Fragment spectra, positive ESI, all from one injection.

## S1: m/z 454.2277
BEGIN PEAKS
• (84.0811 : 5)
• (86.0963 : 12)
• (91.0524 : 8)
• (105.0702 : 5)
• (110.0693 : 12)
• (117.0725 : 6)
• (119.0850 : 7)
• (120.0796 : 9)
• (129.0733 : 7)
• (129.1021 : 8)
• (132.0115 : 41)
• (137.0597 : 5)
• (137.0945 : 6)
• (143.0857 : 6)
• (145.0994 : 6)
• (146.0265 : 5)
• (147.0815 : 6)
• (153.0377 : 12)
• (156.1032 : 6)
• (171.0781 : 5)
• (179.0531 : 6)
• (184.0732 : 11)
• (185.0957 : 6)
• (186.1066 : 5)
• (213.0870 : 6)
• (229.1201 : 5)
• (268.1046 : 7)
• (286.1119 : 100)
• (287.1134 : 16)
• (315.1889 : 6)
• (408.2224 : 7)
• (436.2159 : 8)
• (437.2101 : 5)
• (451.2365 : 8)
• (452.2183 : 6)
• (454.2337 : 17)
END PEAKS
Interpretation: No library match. Formula: undetermined. Fragments with one fitting formula: 143.0857 C11H11+, 129.1021 C6H13N2O+, 119.0850 C9H11+, 86.0963 C5H12N+, 84.0811 C5H10N+. Elutes at 4.5 min.

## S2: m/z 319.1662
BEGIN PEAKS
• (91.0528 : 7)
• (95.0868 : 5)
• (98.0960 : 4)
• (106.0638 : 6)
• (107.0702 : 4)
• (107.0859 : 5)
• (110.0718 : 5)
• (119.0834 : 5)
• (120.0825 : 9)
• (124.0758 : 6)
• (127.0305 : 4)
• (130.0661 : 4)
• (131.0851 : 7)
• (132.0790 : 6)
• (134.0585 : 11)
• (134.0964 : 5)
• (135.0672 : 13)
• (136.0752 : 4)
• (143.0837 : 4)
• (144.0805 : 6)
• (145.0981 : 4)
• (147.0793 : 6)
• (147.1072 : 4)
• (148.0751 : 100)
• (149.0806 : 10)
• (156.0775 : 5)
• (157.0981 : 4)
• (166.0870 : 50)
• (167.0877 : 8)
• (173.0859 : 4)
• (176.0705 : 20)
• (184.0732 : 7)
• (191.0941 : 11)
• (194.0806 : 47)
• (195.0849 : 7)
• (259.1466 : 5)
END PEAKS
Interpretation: C17H23N2O4+; most likely C17H22N2O4 as [M+H]+. No structure assigned. Elutes at 4.5 min.
Annotated peaks: 98.0960 C6H12N+; 107.0702 C4H11O3+; 107.0859 C8H11+; 124.0758 C7H10NO+; 131.0851 C10H11+; 134.0964 C9H12N+; 135.0672 C8H9NO+•; 136.0752 C8H10NO+; 144.0805 C10H10N+; 147.0793 C10H11O+; 148.0751 C9H10NO+; 176.0705 C10H10NO2+; 191.0941 C11H13NO2+•; 194.0806 C10H12NO3+

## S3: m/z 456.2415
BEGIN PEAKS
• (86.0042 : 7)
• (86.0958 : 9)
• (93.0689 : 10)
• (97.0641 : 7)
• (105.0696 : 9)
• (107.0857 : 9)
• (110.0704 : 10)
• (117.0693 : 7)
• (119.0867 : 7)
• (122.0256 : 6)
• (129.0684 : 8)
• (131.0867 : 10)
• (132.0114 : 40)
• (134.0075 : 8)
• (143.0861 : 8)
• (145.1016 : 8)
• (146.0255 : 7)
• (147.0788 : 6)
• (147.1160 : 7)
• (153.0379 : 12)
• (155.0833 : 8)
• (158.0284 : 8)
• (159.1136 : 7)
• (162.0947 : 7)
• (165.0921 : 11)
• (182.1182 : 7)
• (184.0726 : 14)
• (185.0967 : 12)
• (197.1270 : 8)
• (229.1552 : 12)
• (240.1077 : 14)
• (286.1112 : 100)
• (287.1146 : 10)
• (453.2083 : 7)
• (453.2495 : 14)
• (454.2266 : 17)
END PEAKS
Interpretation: Tentative composition C23H38NO6S+. Elutes at 4.5 min.
Annotated peaks: 86.0958 C5H12N+; 93.0689 C7H9+; 97.0641 C6H9O+; 105.0696 C8H9+; 107.0857 C8H11+; 117.0693 C9H9+; 132.0114 C4H6NO2S+; 134.0075 C3H4NO5+; 143.0861 C11H11+; 145.1016 C11H13+; 147.1160 C11H15+; 162.0947 C7H16NOS+; 184.0726 C9H12O4+•; 286.1112 C13H20NO4S+
Structure candidates for C23H37NO6S [M+H]+, most likely first: 20-Hydroxy-leukotriene E4, NC(CSC(C=CC=CC=CCC=CCCCCCO)C(O)CCCC(=O)O)C(=O)O, p=20%; Lipoxin E4, CCCCCC(O)C=CC=CC=CC=CC(SCC(N)C(=O)O)C(O)CCCC(=O)O, p=10%; other, p=70%

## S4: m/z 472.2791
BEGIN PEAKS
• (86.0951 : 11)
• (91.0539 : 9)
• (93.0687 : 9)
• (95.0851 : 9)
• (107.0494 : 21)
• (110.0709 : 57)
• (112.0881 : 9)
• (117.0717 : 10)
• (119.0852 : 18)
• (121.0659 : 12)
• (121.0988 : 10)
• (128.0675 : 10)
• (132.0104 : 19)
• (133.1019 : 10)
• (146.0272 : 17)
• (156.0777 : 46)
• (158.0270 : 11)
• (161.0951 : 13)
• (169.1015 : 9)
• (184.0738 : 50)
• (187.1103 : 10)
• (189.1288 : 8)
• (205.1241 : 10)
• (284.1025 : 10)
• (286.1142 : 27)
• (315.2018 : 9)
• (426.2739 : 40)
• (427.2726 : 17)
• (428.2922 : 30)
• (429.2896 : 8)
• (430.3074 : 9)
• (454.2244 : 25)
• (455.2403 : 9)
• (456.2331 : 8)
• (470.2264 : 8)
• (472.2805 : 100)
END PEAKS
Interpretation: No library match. Formula: undetermined. Fragments with one fitting formula: 169.1015 C13H13+, 119.0852 C9H11+, 110.0709 C5H8N3+, 107.0494 C7H7O+, 95.0851 C7H11+, 91.0539 C7H7+. Elutes at 4.7 min.

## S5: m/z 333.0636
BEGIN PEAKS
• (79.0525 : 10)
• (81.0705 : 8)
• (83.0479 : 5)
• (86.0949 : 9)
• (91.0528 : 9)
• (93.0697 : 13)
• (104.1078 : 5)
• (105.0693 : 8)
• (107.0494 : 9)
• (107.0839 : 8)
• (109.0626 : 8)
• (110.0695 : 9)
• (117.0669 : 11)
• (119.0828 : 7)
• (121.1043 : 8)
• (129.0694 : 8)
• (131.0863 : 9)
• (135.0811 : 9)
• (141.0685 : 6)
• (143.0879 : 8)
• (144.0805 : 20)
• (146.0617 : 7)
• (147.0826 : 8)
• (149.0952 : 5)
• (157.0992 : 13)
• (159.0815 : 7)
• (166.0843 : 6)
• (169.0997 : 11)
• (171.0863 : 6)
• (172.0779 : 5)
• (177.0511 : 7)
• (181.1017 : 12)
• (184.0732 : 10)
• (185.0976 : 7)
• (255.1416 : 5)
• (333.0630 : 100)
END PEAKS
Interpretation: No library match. Formula: undetermined. Fragments with one fitting formula: 144.0805 C10H10N+, 129.0694 C10H9+, 107.0494 C7H7O+, 105.0693 C8H9+, 93.0697 C7H9+. Elutes at 4.7 min.

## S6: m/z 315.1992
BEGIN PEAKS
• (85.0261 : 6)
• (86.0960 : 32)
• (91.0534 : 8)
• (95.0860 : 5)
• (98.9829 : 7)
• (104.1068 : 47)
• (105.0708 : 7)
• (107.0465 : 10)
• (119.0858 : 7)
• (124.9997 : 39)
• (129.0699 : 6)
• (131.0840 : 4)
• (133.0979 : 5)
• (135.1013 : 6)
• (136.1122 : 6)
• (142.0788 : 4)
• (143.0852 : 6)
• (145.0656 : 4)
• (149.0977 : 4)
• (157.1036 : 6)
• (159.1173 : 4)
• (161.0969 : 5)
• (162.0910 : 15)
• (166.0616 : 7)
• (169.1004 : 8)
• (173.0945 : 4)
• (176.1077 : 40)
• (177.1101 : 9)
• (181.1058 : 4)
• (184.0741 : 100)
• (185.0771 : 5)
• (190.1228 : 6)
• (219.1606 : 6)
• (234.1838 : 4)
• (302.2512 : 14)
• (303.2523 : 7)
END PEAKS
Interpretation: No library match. Formula: undetermined. Fragments with one fitting formula: 135.1013 C6H15O3+, 104.1068 C5H14NO+, 95.0860 C7H11+, 91.0534 C7H7+, 86.0960 C5H12N+. Elutes at 4.9 min.

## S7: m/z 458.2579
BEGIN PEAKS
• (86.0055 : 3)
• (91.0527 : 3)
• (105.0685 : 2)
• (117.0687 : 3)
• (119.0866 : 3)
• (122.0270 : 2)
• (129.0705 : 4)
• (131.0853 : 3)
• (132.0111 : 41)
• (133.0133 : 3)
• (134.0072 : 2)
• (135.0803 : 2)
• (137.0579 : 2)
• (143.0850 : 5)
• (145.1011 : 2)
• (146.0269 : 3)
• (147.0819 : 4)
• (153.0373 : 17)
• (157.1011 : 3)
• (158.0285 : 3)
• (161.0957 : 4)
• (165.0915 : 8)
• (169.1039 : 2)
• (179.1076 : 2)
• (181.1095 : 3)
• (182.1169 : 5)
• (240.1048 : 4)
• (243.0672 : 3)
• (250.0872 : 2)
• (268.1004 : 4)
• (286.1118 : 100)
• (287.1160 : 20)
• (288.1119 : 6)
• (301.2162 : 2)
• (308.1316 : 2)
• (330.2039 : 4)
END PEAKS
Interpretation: Tentative composition C23H40NO6S+. Elutes at 5.0 min.

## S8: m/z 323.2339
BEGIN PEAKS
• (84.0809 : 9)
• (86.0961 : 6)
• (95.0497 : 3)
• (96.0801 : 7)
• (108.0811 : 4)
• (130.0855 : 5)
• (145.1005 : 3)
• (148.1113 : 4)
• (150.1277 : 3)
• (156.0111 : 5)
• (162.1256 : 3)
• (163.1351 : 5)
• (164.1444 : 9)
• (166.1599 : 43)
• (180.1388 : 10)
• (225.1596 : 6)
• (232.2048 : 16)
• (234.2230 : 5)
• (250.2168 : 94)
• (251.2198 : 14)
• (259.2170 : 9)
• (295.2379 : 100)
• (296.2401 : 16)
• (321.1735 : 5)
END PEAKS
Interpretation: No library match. Formula: undetermined. Precursor loses CO to 295.2379. Fragments with one fitting formula: 96.0801 C6H10N+, 86.0961 C5H12N+, 84.0809 C5H10N+. Elutes at 5.0 min.

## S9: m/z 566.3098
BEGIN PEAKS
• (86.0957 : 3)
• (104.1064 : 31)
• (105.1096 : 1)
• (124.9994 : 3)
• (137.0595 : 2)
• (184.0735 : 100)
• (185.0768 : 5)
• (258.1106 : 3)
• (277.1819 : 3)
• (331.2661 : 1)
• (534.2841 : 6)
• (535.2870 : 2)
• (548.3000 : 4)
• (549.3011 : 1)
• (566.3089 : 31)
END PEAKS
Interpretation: Tentative composition C26H49NO10P+. Elutes at 5.2 min.
Annotated peaks: 104.1064 C5H14NO+; 184.0735 C5H15NO4P+; 566.3089 precursor

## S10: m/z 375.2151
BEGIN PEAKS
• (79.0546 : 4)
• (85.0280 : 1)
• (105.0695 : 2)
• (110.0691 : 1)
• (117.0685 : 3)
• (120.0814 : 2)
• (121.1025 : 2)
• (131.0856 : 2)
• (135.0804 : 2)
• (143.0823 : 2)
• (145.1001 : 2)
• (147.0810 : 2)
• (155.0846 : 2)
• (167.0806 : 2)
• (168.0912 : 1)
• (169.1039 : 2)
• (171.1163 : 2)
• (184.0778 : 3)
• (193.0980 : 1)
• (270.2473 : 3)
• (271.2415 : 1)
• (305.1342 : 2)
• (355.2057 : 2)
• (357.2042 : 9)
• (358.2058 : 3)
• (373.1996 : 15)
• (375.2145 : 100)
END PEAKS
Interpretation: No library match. Formula: undetermined. Precursor loses H2O to 357.2042. Fragments with one fitting formula: 171.1163 C13H15+, 155.0846 C12H11+, 135.0804 C9H11O+, 131.0856 C10H11+, 105.0695 C8H9+, 85.0280 C4H5O2+, 79.0546 C6H7+. Elutes at 5.2 min.

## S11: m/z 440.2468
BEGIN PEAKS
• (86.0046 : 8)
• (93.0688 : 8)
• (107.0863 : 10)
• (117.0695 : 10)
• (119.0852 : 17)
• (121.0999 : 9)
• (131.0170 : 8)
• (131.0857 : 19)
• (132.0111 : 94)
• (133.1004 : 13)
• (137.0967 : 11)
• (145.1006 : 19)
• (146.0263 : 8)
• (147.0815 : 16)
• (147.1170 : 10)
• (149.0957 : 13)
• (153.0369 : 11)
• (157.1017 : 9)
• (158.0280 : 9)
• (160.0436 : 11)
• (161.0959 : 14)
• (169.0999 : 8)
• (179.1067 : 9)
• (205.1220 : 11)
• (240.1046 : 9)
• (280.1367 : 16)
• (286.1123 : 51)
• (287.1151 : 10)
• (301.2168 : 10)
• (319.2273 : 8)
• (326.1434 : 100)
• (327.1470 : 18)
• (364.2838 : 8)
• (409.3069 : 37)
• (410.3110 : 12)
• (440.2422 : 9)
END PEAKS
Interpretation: C23H38NO5S+; most likely C23H37NO5S as [M+H]+. No structure assigned. Elutes at 5.2 min.

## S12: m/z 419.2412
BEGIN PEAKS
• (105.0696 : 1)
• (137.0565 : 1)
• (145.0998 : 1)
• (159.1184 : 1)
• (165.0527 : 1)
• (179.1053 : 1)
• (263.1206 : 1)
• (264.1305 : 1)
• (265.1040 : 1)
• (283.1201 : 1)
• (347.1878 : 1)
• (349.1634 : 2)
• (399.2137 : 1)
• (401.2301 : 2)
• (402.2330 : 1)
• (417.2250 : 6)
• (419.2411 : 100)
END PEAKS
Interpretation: Tentative composition C22H36NaO6+. A better scan would help confirm this. Elutes at 5.4 min.

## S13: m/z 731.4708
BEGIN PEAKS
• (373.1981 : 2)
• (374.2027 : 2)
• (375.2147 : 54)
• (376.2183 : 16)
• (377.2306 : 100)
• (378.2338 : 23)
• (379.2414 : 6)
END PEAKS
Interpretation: Tentative composition C40H68NaO10+. Another ion of the same compound would help confirm this. Elutes at 5.5 min.
Annotated peaks: 379.2414 C29H31+

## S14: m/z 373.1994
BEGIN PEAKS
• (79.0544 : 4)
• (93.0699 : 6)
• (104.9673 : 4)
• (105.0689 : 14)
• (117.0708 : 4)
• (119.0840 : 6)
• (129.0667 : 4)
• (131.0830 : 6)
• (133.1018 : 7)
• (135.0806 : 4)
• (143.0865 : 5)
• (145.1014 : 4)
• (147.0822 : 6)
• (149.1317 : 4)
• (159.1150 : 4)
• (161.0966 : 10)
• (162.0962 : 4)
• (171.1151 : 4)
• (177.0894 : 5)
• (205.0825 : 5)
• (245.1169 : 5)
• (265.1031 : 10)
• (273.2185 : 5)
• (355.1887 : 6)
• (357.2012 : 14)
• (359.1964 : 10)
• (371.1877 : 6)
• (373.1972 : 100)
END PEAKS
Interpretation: Tentative composition C20H30NaO5+. Elutes at 5.5 min.
Annotated peaks: 79.0544 C6H7+; 93.0699 C7H9+; 105.0689 C8H9+; 133.1018 C10H13+; 135.0806 C9H11O+; 145.1014 C11H13+; 149.1317 C11H17+; 161.0966 C11H13O+; 205.0825 C10H14NaO3+; 245.1169 C15H17O3+; 265.1031 C12H18NaO5+; 273.2185 C17H30NaO+; 355.1887 C20H28NaO4+; 373.1972 precursor

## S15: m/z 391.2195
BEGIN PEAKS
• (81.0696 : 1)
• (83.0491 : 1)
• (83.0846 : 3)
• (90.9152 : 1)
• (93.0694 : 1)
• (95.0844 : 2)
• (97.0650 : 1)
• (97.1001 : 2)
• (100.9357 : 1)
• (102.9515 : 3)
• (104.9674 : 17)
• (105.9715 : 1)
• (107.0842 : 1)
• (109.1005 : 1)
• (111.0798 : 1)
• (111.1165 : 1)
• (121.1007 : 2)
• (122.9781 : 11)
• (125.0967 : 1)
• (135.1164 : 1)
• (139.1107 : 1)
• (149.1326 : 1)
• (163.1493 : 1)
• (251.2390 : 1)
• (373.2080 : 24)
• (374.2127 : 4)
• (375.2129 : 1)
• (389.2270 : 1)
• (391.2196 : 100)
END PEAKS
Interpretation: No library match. Formula: undetermined. Precursor loses H2O to 373.2080. Fragments with one fitting formula: 121.1007 C9H13+, 93.0694 C7H9+, 83.0846 C6H11+, 81.0696 C6H9+. Elutes at 5.6 min.

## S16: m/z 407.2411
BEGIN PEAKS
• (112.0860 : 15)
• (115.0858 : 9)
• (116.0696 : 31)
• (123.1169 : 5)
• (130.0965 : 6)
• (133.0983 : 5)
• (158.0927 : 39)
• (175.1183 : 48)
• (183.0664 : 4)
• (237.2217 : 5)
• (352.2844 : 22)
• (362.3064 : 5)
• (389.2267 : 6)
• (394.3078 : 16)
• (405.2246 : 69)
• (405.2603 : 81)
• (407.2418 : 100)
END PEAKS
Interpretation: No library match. Formula: undetermined. Fragments with one fitting formula: 130.0965 C5H12N3O+, 123.1169 C9H15+, 116.0696 C5H10NO2+, 115.0858 C5H11N2O+, 112.0860 C5H10N3+. Elutes at 5.7 min.

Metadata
Organism or sample type: Kyphosus vaigiensis
Mass spectrometer: maXis
Preparation in this study: Gut section extracts analysed by untargeted LC-MS/MS on a maXis qTOF instrument; extraction blanks included.
Material: gut (foregut or midgut)
Treatment: Gracilaria diet
Setting: farmed
Project: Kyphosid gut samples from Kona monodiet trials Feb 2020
